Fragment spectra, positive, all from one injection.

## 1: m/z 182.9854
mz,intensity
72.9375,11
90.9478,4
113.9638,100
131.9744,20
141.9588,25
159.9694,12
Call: Likely inorganic or metal-containing ion. Retention 222 s.

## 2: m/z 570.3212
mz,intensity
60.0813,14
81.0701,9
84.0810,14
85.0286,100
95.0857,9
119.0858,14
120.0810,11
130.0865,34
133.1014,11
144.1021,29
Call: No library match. Ranked ion formulas (unconfirmed): C28H48N3O7S+, score 0.63; C36H44NO5+, score 0.15. If C28H48N3O7S+: fragments: 144.1021 C7H14NO2+, 133.1014 C10H13+, 130.0865 C6H12NO2+, 120.0810 C8H10N+, 119.0858 C9H11+, 95.0857 C7H11+, 85.0286 C4H5O2+, 84.0810 C5H10N+, 81.0701 C6H9+, 60.0813 C3H10N+. Retention 220 s.

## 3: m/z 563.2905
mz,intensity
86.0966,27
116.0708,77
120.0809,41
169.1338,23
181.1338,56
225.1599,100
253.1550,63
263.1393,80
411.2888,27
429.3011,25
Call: Ion C28H43N4O6S+, likely [M+H]+ of C28H42N4O6S; structure open. A better scan would help confirm this. Retention 214 s.
Fragment ions: 263.1393 = C14H19N2O3+; 253.1550 = C13H21N2O3+; 225.1599 = C12H21N2O2+; 181.1338 = C10H17N2O+; 169.1338 = C9H17N2O+; 120.0809 = C8H10N+; 116.0708 = C5H10NO2+; 86.0966 = C5H12N+

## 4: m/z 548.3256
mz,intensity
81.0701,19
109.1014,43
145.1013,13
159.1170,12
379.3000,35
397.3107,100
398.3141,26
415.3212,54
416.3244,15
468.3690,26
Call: Ion formula probably C27H50NO8S+. Retention 219 s.

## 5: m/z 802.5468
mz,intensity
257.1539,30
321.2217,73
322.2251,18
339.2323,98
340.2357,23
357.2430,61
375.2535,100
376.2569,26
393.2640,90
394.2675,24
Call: Ion C46H76NO10+, likely [2M+NH4]+ of C23H36O5; structure open. This ion alone may not settle the call. Retention 216 s.
Fragment ions: 393.2640 = C23H37O5+; 375.2535 = C23H35O4+; 357.2430 = C23H33O3+; 339.2323 = C23H31O2+; 321.2217 = C23H29O+; 257.1539 = C17H21O2+

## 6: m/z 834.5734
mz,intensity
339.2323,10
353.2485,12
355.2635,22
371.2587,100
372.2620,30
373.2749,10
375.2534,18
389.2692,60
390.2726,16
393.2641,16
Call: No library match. No formula scored well. Retention 216 s.

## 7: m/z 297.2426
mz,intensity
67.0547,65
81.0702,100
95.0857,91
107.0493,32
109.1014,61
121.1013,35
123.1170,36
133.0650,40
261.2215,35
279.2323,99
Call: Tentatively the lipid FA 18:1;O2 (C18H34O4, [M+H-H2O]+). Retention 220 s.
Fragment ions: 279.2323 = C18H31O2+ loss of H2O; 261.2215 = C18H29O+ loss of 2 H2O; 133.0650 = C9H9O+ loss of C9H24O2; 123.1170 = C9H15+ loss of C9H18O3; 109.1014 = C8H13+ loss of C10H20O3; 107.0493 = C7H7O+ loss of C11H26O2; 95.0857 = C7H11+; 81.0702 = C6H9+; 67.0547 = C5H7+

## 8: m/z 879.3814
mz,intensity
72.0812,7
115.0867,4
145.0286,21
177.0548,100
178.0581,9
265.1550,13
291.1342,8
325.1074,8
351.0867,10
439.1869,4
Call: Ion formula probably C48H55N4O12+. Retention 222 s.
Fragment ions: 439.1869 = C24H27N2O6+; 351.0867 = C20H15O6+; 325.1074 = C19H17O5+; 291.1342 = C15H19N2O4+; 265.1550 = C14H21N2O3+; 177.0548 = C10H9O3+; 145.0286 = C9H5O2+; 115.0867 = C5H11N2O+; 72.0812 = C4H10N+

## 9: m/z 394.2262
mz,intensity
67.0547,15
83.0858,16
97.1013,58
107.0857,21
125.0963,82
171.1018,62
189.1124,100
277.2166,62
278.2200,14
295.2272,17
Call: Ion C18H36NO6S+, likely [M+NH4]+ of C18H32O6S; structure open. A better scan would help confirm this. Retention 221 s.
Fragment ions: 295.2272 = C18H31O3+ loss of H5NO3S; 189.1124 = C9H17O4+; 171.1018 = C9H15O3+; 125.0963 = C8H13O+; 107.0857 = C8H11+; 97.1013 = C7H13+; 83.0858 = C6H11+; 67.0547 = C5H7+

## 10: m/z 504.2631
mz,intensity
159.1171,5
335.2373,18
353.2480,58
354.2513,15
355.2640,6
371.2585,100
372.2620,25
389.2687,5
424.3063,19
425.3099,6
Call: Ion C24H42NO8S+, likely [M+NH4]+ of C24H38O8S; structure open. Retention 214 s.

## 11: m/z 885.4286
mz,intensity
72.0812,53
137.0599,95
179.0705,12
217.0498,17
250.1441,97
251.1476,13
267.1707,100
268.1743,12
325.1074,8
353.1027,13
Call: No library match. No formula scored well. By mass alone: 137.0599 C8H9O2+, 72.0812 C4H10N+. Retention 213 s.

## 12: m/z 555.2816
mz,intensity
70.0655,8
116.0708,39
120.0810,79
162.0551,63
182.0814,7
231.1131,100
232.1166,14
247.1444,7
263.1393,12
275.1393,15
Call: Ion formula probably C29H39N4O7+. Retention 223 s.
Fragment ions: 275.1393 = C15H19N2O3+; 263.1393 = C14H19N2O3+; 247.1444 = C14H19N2O2+; 231.1131 = C13H15N2O2+; 182.0814 = C9H12NO3+; 162.0551 = C9H8NO2+; 120.0810 = C8H10N+; 116.0708 = C5H10NO2+; 70.0655 = C4H8N+

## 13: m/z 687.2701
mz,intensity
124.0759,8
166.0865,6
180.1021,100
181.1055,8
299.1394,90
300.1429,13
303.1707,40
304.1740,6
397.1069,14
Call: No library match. Ranked ion formulas (unconfirmed): C33H43N4O10S+, score 0.15. By mass alone: 166.0865 C9H12NO2+, 124.0759 C7H10NO+. Retention 217 s.

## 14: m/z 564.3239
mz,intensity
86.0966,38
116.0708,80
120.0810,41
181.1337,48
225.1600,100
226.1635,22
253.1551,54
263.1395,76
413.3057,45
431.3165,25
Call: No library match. No formula scored well. By mass alone: 120.0810 C8H10N+, 116.0708 C5H10NO2+, 86.0966 C5H12N+. Retention 224 s.

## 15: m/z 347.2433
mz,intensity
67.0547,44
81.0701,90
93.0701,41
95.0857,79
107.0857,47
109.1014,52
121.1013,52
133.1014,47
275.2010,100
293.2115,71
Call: Ion C18H35O6+, likely [M+H]+ of C18H34O6; structure open. Class: Fatty Acyls. Retention 219 s.
Fragment ions: 293.2115 = C18H29O3+ loss of 3 H2O; 275.2010 = C18H27O2+ loss of H8O4; 133.1014 = C10H13+; 109.1014 = C8H13+; 107.0857 = C8H11+; 95.0857 = C7H11+; 93.0701 = C7H9+; 81.0701 = C6H9+; 67.0547 = C5H7+
Possible structures for C18H34O6 [M+H]+ (probability): Phloionic acid, O=C(O)CCCCCCCC(O)C(O)CCCCCCCC(=O)O (0.30); none of these (0.70)

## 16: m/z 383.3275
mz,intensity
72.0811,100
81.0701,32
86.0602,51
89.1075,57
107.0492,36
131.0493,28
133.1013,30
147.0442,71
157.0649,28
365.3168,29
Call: Ion C22H43N2O3+, likely [M+H]+ of C22H42N2O3; structure open. Retention 222 s.
Fragment ions: 365.3168 = C22H41N2O2+ loss of H2O; 157.0649 = C11H9O+; 147.0442 = C9H7O2+; 133.1013 = C10H13+; 131.0493 = C9H7O+; 107.0492 = C7H7O+; 89.1075 = C4H13N2+; 86.0602 = C4H8NO+; 81.0701 = C6H9+; 72.0811 = C4H10N+

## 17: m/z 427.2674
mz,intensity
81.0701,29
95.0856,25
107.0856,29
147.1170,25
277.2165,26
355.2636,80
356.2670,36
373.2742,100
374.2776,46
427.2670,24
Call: The ion is C21H40NaO7+. Class: Fatty Acyls. This ion alone may not settle the call. Retention 220 s.
Fragment ions: 427.2670 = precursor; 277.2165 = C18H29O2+ loss of C3H11NaO5; 147.1170 = C11H15+; 107.0856 = C8H11+; 95.0856 = C7H11+; 81.0701 = C6H9+

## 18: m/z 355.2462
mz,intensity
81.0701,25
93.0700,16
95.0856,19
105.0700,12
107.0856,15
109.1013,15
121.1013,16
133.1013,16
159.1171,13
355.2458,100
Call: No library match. Ranked ion formulas (unconfirmed): C18H36NaO5+, score 0.11. By mass alone: 159.1171 C12H15+, 133.1013 C10H13+, 109.1013 C8H13+, 107.0856 C8H11+, 105.0700 C8H9+, 95.0856 C7H11+, 93.0700 C7H9+, 81.0701 C6H9+. Retention 220 s.

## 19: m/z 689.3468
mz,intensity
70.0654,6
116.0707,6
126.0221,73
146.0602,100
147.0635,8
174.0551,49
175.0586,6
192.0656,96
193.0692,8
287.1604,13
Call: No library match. No formula scored well. By mass alone: 116.0707 C5H10NO2+, 70.0654 C4H8N+. Retention 223 s.

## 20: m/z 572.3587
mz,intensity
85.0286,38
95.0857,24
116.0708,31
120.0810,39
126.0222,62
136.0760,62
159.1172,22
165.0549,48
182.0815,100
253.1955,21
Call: [M+H]+ of C33H49NO7; probably Ldopa-udca, CC(CCC(=O)NC(Cc1ccc(O)c(O)c1)C(=O)O)C1CCC2C3C(O)CC4CC(O)CCC4(C)C3CCC12C or a near isomer. Class: Steroids and steroid derivatives. Retention 218 s.
Fragment ions: 253.1955 = C19H25+; 182.0815 = C9H12NO3+; 165.0549 = C9H9O3+; 159.1172 = C12H15+; 136.0760 = C8H10NO+; 120.0810 = C8H10N+; 116.0708 = C5H10NO2+; 95.0857 = C7H11+; 85.0286 = C4H5O2+

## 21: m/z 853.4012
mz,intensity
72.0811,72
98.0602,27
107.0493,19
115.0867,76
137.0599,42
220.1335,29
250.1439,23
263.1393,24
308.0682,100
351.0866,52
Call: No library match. No formula scored well. By mass alone: 137.0599 C8H9O2+, 115.0867 C5H11N2O+, 107.0493 C7H7O+, 98.0602 C5H8NO+, 72.0811 C4H10N+. Retention 215 s.

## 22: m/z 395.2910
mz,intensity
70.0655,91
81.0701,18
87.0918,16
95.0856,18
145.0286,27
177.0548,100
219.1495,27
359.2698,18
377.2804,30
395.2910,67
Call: Ion formula probably C22H39N2O4+. Retention 219 s.
Fragment ions: 395.2910 = precursor; 377.2804 = C22H37N2O3+ loss of H2O; 359.2698 = C22H35N2O2+ loss of 2 H2O; 219.1495 = C13H19N2O+ loss of C9H20O3; 177.0548 = C10H9O3+; 145.0286 = C9H5O2+; 95.0856 = C7H11+; 87.0918 = C4H11N2+; 81.0701 = C6H9+; 70.0655 = C4H8N+

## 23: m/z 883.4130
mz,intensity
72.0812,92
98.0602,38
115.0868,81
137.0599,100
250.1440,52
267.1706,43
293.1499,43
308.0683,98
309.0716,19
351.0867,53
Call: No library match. No formula scored well. By mass alone: 137.0599 C8H9O2+, 115.0868 C5H11N2O+, 98.0602 C5H8NO+, 72.0812 C4H10N+. Retention 215 s.

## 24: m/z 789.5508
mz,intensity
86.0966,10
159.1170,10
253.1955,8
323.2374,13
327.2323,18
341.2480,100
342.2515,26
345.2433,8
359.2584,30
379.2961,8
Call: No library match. No formula scored well. By mass alone: 159.1170 C12H15+, 86.0966 C5H12N+. Retention 227 s.

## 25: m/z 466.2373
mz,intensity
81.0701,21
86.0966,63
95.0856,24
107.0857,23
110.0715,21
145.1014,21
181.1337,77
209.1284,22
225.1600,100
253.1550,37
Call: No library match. Ranked ion formulas (unconfirmed): C23H36N3O5S+, score 0.53. Top candidate: [M+H]+ of C23H35N3O5S. If C23H36N3O5S+: fragment formulas: 253.1550 C13H21N2O3+, 225.1600 C12H21N2O2+, 209.1284 C11H17N2O2+, 181.1337 C10H17N2O+, 145.1014 C11H13+, 110.0715 C5H8N3+, 107.0857 C8H11+, 95.0856 C7H11+, 86.0966 C5H12N+, 81.0701 C6H9+. Retention 221 s.

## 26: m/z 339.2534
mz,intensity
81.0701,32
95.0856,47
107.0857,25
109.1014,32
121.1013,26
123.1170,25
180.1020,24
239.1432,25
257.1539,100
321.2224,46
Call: The ion is C20H35O4+. Retention 214 s.
Fragment ions: 123.1170 = C9H15+; 109.1014 = C8H13+; 107.0857 = C8H11+; 95.0856 = C7H11+; 81.0701 = C6H9+

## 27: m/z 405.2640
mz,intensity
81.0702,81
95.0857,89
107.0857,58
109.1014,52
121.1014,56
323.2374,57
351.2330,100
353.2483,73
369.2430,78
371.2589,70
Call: Ion C24H37O5+, likely [M+H]+ of C24H36O5; structure open. Retention 223 s.
Fragment ions: 369.2430 = C24H33O3+ loss of 2 H2O; 351.2330 = C24H31O2+ loss of 3 H2O; 323.2374 = C23H31O+ loss of CH6O4; 109.1014 = C8H13+; 107.0857 = C8H11+; 95.0857 = C7H11+; 81.0702 = C6H9+

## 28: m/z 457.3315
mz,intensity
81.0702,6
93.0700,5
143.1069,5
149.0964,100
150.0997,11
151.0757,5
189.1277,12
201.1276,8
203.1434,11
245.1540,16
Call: Ion formula probably C29H45O4+. Retention 222 s.
Fragment ions: 245.1540 = C16H21O2+; 203.1434 = C14H19O+; 201.1276 = C14H17O+; 189.1277 = C13H17O+; 151.0757 = C9H11O2+; 149.0964 = C10H13O+; 143.1069 = C8H15O2+; 93.0700 = C7H9+; 81.0702 = C6H9+

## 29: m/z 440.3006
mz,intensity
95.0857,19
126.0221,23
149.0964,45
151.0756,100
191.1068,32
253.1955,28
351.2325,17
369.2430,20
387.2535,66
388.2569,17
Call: Ion C24H42NO6+, likely [M+NH4]+ of C24H38O6; structure open. Class: Steroids and steroid derivatives. A better scan would help confirm this. Retention 226 s.
Fragment ions: 387.2535 = C24H35O4+ loss of 2 H2O + NH3; 369.2430 = C24H33O3+ loss of H9NO3; 351.2325 = C24H31O2+ loss of H11NO4; 191.1068 = C12H15O2+; 151.0756 = C9H11O2+; 149.0964 = C10H13O+; 95.0857 = C7H11+

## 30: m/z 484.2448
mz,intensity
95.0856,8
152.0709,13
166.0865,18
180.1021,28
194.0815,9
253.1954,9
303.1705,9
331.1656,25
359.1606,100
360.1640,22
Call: Ion C26H34N3O6+, likely [M+H]+ of C26H33N3O6; structure open. Class: Tetrapyrroles and derivatives. Retention 215 s.
Fragment ions: 359.1606 = C19H23N2O5+ loss of C7H11NO; 331.1656 = C18H23N2O4+ loss of C8H11NO2; 303.1705 = C17H23N2O3+ loss of C9H11NO3; 253.1954 = C19H25+; 194.0815 = C10H12NO3+; 180.1021 = C10H14NO2+; 166.0865 = C9H12NO2+; 152.0709 = C8H10NO2+; 95.0856 = C7H11+

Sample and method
Organism: Mus musculus
Mass spectrometer: Q Exactive
Study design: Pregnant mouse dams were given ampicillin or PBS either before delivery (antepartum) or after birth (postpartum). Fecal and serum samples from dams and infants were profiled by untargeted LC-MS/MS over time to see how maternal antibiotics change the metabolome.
Sample metadata: material: feces; method: C18 positive mode DDA Q Exactive
Dataset: Maternal Infant Mouse Antibiotics
Keywords: antibiotics, milk
Accession: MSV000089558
